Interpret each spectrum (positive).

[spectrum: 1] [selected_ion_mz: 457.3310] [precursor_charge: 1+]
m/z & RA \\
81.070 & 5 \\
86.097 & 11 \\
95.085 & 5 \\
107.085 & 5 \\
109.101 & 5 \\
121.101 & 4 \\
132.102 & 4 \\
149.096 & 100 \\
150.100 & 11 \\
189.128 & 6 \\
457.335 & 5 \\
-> By mass alone: 107.085 C8H11+, 86.097 C5H12N+, 81.070 C6H9+. Elutes at 253 s.

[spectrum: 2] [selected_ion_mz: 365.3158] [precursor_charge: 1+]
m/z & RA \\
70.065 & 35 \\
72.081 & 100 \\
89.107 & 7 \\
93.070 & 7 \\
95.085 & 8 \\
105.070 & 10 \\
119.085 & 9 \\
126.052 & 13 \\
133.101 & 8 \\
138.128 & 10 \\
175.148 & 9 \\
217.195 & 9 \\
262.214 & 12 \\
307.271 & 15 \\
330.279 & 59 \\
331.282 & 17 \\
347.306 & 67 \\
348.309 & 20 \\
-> Tentatively the lipid FA 18:3;O amide of putrescine (C22H40N2O2, [M+H]+). (p = 0.81). Elutes at 254 s.
Annotated peaks: 347.306 C22H39N2O+ (loss of H2O) | 330.279 C22H36NO+ (loss of H2O + NH3) | 217.195 C16H25+ | 175.148 C13H19+ | 138.128 C9H16N+ | 133.101 C10H13+ | 119.085 C9H11+ | 105.070 C8H9+ | 95.085 C7H11+ | 93.070 C7H9+ | 89.107 C4H13N2+ | 72.081 C4H10N+ | 70.065 C4H8N+

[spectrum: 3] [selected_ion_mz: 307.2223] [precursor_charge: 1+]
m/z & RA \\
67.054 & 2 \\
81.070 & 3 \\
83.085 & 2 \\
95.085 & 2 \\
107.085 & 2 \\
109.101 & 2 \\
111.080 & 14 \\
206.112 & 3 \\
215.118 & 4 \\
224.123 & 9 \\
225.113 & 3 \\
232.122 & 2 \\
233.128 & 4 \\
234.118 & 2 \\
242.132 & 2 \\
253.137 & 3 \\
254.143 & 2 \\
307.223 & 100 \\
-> By mass alone: 109.101 C8H13+, 107.085 C8H11+, 95.085 C7H11+, 83.085 C6H11+, 81.070 C6H9+, 67.054 C5H7+. Elutes at 254 s.

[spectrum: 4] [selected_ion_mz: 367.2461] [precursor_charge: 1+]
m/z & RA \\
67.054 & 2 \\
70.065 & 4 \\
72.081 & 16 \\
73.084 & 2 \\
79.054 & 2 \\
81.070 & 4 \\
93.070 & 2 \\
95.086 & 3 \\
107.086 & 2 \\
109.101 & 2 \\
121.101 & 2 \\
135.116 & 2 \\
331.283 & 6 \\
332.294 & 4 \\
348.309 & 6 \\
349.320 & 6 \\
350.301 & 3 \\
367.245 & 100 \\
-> By mass alone: 135.116 C10H15+, 121.101 C9H13+, 109.101 C8H13+, 107.086 C8H11+, 95.086 C7H11+, 93.070 C7H9+, 81.070 C6H9+, 79.054 C6H7+, 72.081 C4H10N+, 70.065 C4H8N+, 67.054 C5H7+. Elutes at 254 s.

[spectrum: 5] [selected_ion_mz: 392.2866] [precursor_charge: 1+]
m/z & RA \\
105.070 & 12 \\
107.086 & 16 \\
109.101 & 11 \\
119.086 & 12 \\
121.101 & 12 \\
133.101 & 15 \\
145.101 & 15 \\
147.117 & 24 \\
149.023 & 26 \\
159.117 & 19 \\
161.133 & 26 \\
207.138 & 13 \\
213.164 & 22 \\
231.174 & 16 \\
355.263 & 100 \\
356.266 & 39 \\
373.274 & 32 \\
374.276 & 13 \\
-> Best ion formula, uncertain: C24H39O4+. Class: Steroids and steroid derivatives. What was isolated is the M+1 isotope of that ion. (p = 0.89). Elutes at 255 s.

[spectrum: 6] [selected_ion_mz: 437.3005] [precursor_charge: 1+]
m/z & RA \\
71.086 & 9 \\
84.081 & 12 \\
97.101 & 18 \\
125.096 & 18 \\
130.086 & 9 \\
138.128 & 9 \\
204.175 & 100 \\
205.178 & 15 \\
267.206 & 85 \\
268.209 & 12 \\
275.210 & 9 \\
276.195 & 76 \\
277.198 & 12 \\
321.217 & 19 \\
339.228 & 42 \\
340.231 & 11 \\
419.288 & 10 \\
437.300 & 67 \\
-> Best ion formula, uncertain: C24H41N2O5+. (p = 0.64). Elutes at 255 s.
Annotated peaks: 437.300 C24H41N2O5+ (precursor) | 419.288 C24H39N2O4+ (loss of H2O) | 339.228 C18H31N2O4+ (loss of C6H10O) | 321.217 C18H29N2O3+ | 276.195 C17H26NO2+ | 275.210 C17H27N2O+ | 267.206 C15H27N2O2+ | 204.175 C14H22N+ | 138.128 C9H16N+ | 130.086 C6H12NO2+ | 125.096 C8H13O+ | 97.101 C7H13+ | 84.081 C5H10N+ | 71.086 C5H11+

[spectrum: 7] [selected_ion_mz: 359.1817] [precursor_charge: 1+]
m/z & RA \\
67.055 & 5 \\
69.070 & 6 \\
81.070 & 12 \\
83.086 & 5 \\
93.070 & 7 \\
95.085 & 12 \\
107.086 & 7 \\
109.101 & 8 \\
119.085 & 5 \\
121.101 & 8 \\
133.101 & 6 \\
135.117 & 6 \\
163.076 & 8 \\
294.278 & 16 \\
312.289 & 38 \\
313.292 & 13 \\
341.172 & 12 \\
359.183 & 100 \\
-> Likely formula C19H28O5 ([M+Na]+, ion C19H28NaO5+). (p = 0.77). Elutes at 257 s.
Annotated peaks: 359.183 C19H28NaO5+ (precursor) | 341.172 C19H26NaO4+ (loss of H2O) | 163.076 C10H11O2+ | 135.117 C10H15+ | 133.101 C10H13+ | 121.101 C9H13+ | 119.085 C9H11+ | 109.101 C8H13+ | 107.086 C8H11+ | 95.085 C7H11+ | 93.070 C7H9+ | 83.086 C6H11+ | 81.070 C6H9+ | 69.070 C5H9+ | 67.055 C5H7+

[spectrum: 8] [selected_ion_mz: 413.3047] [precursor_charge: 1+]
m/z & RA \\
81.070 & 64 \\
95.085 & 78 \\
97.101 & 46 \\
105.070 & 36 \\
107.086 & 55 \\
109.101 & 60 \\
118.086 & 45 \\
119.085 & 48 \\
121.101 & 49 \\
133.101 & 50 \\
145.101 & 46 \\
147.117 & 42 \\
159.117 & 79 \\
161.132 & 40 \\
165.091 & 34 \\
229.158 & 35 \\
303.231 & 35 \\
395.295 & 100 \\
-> Precursor loses H2O to 395.295. By mass alone: 161.132 C12H17+, 159.117 C12H15+, 147.117 C11H15+, 145.101 C11H13+, 133.101 C10H13+, 121.101 C9H13+, 119.085 C9H11+, 118.086 C5H12NO2+, 109.101 C8H13+, 107.086 C8H11+, 105.070 C8H9+, 97.101 C7H13+, 95.085 C7H11+, 81.070 C6H9+. Elutes at 258 s.

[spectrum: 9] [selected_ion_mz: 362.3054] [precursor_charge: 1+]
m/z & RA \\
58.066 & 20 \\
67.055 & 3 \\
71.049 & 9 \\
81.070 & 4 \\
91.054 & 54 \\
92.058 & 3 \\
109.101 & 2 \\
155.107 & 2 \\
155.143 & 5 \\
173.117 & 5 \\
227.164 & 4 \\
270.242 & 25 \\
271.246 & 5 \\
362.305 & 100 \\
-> Likely C[N+](C)(CCCCCCCCCCCCCC(=O)O)Cc1ccccc1 or a close isomer (C23H40NO2, [M]+). Class: Benzene and substituted derivatives. (p = 0.74). Elutes at 258 s.
Ranked candidates for C23H40NO2 [M]+: C[N+](C)(CCCCCCCCCCCCCC(=O)O)Cc1ccccc1: 0.74 | not listed: 0.26
Annotated peaks: 362.305 C23H40NO2+ (precursor) | 270.242 C16H32NO2+ (loss of C7H8) | 155.143 C10H19O+ | 155.107 C9H15O2+ | 109.101 C8H13+ | 91.054 C7H7+ | 81.070 C6H9+ | 71.049 C4H7O+ | 67.055 C5H7+ | 58.066 C3H8N+

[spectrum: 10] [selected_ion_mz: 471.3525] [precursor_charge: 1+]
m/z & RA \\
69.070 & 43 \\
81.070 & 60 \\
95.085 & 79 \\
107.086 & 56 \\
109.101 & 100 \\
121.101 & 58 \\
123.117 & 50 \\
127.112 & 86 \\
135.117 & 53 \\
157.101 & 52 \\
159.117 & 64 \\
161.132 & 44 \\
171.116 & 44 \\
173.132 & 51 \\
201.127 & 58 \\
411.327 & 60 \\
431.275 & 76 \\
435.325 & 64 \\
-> By mass alone: 173.132 C13H17+, 171.116 C13H15+, 161.132 C12H17+, 159.117 C12H15+, 157.101 C12H13+, 135.117 C10H15+, 123.117 C9H15+, 121.101 C9H13+, 109.101 C8H13+, 107.086 C8H11+, 95.085 C7H11+, 81.070 C6H9+, 69.070 C5H9+. Elutes at 259 s.

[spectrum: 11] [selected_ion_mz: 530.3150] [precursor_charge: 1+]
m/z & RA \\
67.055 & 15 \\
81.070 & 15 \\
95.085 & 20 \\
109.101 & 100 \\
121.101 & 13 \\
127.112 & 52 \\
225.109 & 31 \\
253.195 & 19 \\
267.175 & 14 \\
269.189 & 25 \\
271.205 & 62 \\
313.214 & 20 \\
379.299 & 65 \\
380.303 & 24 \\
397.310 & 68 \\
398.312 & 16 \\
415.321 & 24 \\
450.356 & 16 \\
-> Best ion formula, uncertain: C23H48NO12+. The call may need more than this one scan. (p = 0.58). Elutes at 259 s.
Annotated peaks: 271.205 C19H27O+ | 269.189 C19H25O+ | 267.175 C19H23O+ | 253.195 C19H25+ | 127.112 C8H15O+ | 121.101 C9H13+ | 109.101 C8H13+ | 95.085 C7H11+ | 81.070 C6H9+ | 67.055 C5H7+

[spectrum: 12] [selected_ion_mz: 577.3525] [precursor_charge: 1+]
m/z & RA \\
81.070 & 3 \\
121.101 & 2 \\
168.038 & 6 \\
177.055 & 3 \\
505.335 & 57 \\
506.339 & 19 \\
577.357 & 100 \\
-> Best ion formula, uncertain: C27H54NaO11+. This scan alone may not settle the call. (p = 0.72). Elutes at 259 s.
Ranked candidates for C27H54O11 [M+Na]+: CCCCCCCCOCCOCCOCCOCCOCCOCCOCCOCCOCCC(=O)O: 0.32 | not listed: 0.68
Annotated peaks: 577.357 C27H54NaO11+ (precursor) | 177.055 C10H9O3+ | 121.101 C9H13+ | 81.070 C6H9+

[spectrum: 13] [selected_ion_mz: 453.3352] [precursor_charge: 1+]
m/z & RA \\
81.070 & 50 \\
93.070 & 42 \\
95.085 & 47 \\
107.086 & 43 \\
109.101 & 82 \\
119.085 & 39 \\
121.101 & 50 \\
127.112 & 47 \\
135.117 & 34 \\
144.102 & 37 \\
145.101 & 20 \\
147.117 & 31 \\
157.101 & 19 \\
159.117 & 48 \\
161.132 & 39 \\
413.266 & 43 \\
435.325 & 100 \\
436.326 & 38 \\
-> Precursor loses H2O to 435.325. By mass alone: 161.132 C12H17+, 159.117 C12H15+, 157.101 C12H13+, 147.117 C11H15+, 145.101 C11H13+, 135.117 C10H15+, 121.101 C9H13+, 119.085 C9H11+, 109.101 C8H13+, 107.086 C8H11+, 95.085 C7H11+, 93.070 C7H9+, 81.070 C6H9+. Elutes at 259 s.

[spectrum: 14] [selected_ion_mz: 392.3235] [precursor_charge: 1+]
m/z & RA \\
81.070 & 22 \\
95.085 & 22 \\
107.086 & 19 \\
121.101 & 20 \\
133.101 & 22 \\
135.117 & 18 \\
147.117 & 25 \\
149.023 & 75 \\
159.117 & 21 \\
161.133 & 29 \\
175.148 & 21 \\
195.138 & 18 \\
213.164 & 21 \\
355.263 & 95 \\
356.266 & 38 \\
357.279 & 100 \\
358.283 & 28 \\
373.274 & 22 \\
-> By mass alone: 161.133 C12H17+, 159.117 C12H15+, 147.117 C11H15+, 135.117 C10H15+, 133.101 C10H13+, 121.101 C9H13+, 107.086 C8H11+, 95.085 C7H11+, 81.070 C6H9+. Elutes at 259 s.

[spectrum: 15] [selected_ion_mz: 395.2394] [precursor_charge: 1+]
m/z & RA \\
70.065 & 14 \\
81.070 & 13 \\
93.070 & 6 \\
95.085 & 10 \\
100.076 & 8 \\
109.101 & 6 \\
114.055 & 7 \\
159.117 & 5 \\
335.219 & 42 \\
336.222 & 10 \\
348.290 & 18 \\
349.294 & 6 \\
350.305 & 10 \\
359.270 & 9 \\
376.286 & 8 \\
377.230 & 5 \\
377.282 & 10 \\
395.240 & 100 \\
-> Precursor loses H2O to 377.230, C2H4O2 to 335.219. By mass alone: 159.117 C12H15+, 114.055 C5H8NO2+, 109.101 C8H13+, 95.085 C7H11+, 93.070 C7H9+, 81.070 C6H9+, 70.065 C4H8N+. Elutes at 260 s.

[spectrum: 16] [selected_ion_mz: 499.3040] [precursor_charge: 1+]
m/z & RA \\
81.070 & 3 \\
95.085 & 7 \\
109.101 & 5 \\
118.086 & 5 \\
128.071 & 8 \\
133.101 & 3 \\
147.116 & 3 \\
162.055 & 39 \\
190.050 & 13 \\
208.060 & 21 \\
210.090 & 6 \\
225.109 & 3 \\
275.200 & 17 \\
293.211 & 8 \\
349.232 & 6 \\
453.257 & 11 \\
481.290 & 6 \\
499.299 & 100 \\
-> By mass alone: 147.116 C11H15+, 133.101 C10H13+, 128.071 C6H10NO2+, 118.086 C5H12NO2+, 109.101 C8H13+, 95.085 C7H11+, 81.070 C6H9+. Elutes at 260 s.

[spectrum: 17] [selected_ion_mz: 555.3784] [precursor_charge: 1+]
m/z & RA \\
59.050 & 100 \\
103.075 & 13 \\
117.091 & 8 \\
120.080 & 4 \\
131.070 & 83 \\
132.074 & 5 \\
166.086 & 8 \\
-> By mass alone: 59.050 C3H7O+. Tentative formulas, best first: C33H51N2O5+ (score 0.29, explains 93%). Elutes at 260 s.

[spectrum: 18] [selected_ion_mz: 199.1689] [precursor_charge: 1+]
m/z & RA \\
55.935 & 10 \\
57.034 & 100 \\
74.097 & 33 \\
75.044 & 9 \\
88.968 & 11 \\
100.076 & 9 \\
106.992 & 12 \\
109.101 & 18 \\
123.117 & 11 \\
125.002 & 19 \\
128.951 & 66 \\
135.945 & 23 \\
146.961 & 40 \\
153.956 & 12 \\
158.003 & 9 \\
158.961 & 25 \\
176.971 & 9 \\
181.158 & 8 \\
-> Composition C12H23O2+; not identified further. This scan alone may not settle the call. Much of the strong signal is not assigned to this ion. Elutes at 261 s.

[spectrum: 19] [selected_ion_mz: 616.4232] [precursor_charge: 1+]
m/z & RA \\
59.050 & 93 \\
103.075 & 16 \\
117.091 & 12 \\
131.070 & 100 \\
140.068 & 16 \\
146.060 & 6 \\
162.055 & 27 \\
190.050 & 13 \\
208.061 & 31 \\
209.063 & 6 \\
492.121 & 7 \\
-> Best ion formula, uncertain: C29H62NO12+. (p = 0.72). Elutes at 261 s.
Annotated peaks: 208.061 C10H10NO4+ | 190.050 C10H8NO3+ | 162.055 C9H8NO2+ | 131.070 C6H11O3+ | 117.091 C6H13O2+ | 103.075 C5H11O2+ | 59.050 C3H7O+

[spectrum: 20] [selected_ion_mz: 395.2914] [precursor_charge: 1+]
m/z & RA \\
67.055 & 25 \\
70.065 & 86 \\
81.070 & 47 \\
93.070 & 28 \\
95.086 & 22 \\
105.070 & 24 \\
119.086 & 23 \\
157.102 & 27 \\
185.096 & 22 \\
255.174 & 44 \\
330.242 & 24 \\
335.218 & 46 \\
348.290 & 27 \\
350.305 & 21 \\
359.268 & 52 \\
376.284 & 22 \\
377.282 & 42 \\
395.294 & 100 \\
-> Precursor loses H2O to 377.282. Tentative formulas, best first: C22H39N2O4+ (score 0.79, explains 75%). The first would be C22H38N2O4 as [M+H]+. If C22H39N2O4+: peaks explained: 377.282 C22H37N2O3+, 359.268 C22H35N2O2+, 330.242 C21H32NO2+, 185.096 C13H13O+, 157.102 C12H13+, 119.086 C9H11+, 105.070 C8H9+, 95.086 C7H11+, 93.070 C7H9+, 81.070 C6H9+, 70.065 C4H8N+, 67.055 C5H7+. Elutes at 262 s.

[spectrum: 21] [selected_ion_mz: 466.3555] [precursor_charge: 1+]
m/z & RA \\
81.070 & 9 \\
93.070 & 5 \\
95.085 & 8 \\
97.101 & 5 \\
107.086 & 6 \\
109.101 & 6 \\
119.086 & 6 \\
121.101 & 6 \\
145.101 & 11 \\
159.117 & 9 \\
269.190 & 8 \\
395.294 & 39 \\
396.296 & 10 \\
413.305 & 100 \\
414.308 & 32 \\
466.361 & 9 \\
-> Likely formula C27H44O5 ([M+NH4]+, ion C27H48NO5+). Class: Steroids and steroid derivatives. (p = 0.90). Elutes at 262 s.
Ranked candidates for C27H44O5 [M+NH4]+: 7beta,12alpha-Dihydroxy-3-oxo-5beta-cholestan-26-oic acid, CC(CCCC(C)C1CCC2C3C(O)CC4CC(=O)CCC4(C)C3CC(O)C12C)C(=O)O: 0.13 | not listed: 0.87
Annotated peaks: 413.305 C27H41O3+ (loss of 2 H2O + NH3) | 395.294 C27H39O2+ (loss of H9NO3) | 159.117 C12H15+ | 145.101 C11H13+ | 121.101 C9H13+ | 119.086 C9H11+ | 109.101 C8H13+ | 107.086 C8H11+ | 97.101 C7H13+ | 95.085 C7H11+ | 93.070 C7H9+ | 81.070 C6H9+

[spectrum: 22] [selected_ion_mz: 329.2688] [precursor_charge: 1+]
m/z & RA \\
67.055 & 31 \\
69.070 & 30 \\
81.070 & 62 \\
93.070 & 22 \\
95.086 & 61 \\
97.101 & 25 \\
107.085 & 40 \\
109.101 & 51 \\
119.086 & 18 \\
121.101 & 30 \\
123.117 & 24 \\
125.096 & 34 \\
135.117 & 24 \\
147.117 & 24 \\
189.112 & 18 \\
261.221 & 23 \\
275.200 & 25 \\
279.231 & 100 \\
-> Likely formula C19H36O4 ([M+H]+, ion C19H37O4+). (p = 0.84). Elutes at 263 s.
Annotated peaks: 279.231 C18H31O2+ (loss of CH6O2) | 261.221 C18H29O+ (loss of CH8O3) | 189.112 C9H17O4+ | 147.117 C11H15+ | 135.117 C10H15+ | 125.096 C8H13O+ | 123.117 C9H15+ | 121.101 C9H13+ | 119.086 C9H11+ | 109.101 C8H13+ | 107.085 C8H11+ | 97.101 C7H13+ | 95.086 C7H11+ | 93.070 C7H9+ | 81.070 C6H9+ | 69.070 C5H9+ | 67.055 C5H7+

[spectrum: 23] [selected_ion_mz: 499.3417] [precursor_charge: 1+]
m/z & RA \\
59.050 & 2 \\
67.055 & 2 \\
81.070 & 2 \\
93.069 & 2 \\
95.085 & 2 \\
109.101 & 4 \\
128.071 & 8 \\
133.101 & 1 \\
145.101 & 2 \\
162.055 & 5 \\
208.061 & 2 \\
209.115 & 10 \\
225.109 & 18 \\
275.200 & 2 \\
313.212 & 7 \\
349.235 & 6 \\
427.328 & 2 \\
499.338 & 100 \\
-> Best ion formula, uncertain: C31H47O5+. This scan alone may not settle the call. Elutes at 264 s.

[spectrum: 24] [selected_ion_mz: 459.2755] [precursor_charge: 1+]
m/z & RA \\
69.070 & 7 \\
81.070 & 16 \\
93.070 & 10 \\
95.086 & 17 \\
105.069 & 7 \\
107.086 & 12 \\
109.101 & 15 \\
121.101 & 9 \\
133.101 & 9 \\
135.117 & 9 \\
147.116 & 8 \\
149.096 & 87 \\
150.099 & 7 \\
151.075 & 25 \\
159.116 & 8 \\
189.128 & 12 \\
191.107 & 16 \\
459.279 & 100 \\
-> By mass alone: 135.117 C10H15+, 133.101 C10H13+, 121.101 C9H13+, 109.101 C8H13+, 107.086 C8H11+, 105.069 C8H9+, 95.086 C7H11+, 93.070 C7H9+, 81.070 C6H9+, 69.070 C5H9+. Tentative formulas, best first: C24H43O6S+ (score 0.41, explains 96%); C27H39O6+ (score 0.21, explains 93%). Elutes at 264 s.

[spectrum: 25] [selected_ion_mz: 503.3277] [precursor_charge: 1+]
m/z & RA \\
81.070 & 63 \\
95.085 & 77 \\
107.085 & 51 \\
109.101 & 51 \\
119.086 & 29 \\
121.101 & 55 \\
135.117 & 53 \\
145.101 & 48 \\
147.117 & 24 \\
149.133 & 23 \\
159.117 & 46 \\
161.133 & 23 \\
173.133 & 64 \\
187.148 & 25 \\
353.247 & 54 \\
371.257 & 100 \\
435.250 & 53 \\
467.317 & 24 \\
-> By mass alone: 173.133 C13H17+, 161.133 C12H17+, 159.117 C12H15+, 149.133 C11H17+, 147.117 C11H15+, 145.101 C11H13+, 135.117 C10H15+, 121.101 C9H13+, 119.086 C9H11+, 109.101 C8H13+, 107.085 C8H11+, 95.085 C7H11+, 81.070 C6H9+. Elutes at 265 s.

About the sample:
Organism: Mus musculus
Acquired on: Q Exactive
Sample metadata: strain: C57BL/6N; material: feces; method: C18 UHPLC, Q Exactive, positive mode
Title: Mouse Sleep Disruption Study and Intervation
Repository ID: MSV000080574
